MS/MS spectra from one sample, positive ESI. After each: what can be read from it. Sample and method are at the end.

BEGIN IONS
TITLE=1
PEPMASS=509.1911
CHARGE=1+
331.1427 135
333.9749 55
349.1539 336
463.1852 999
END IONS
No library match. Tentative formulas, best first: C27H29N2O8+ (67% of fragment height). If right, neutral C27H28N2O8, [M+H]+. Assuming C27H29N2O8+: assigned ions: 463.1852 C26H27N2O6+, 349.1539 C21H21N2O3+, 331.1427 C21H19N2O2+. Mass differences fit CH2O2 to 463.1852. Eluted at 315 s.

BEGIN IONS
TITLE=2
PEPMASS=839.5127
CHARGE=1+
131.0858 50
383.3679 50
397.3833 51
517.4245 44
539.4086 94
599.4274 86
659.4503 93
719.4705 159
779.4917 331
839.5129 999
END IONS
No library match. Formula: undetermined. Mass differences fit C2H4O2 to 779.4917, C6H12O6 to 659.4503. Low-mass fragments fit 131.0858 C10H11+. Eluted at 497 s.

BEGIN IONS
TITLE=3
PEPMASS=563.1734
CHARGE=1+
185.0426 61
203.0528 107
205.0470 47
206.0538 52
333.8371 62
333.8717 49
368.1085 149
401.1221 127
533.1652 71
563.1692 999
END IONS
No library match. Formula: undetermined. Mass differences fit CH2O to 533.1652, C6H10O5 to 401.1221. Eluted at 224 s.

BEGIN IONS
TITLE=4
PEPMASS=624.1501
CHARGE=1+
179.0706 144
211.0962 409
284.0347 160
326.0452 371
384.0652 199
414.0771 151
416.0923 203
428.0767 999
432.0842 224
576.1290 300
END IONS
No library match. Tentative formulas, best first: C34H26NO11+ (100% of fragment height). Eluted at 268 s.

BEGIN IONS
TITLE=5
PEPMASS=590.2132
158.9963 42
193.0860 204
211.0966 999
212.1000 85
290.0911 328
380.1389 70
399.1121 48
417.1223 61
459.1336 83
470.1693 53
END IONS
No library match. Tentative formulas, best first: C31H32N3O9+ (90% of fragment height). Eluted at 268 s.

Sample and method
Organism or sample type: Geranium maculatum
Mass spectrometer: Orbitrap Fusion
Setting: botanical garden, adult live plants
Material: stem
Data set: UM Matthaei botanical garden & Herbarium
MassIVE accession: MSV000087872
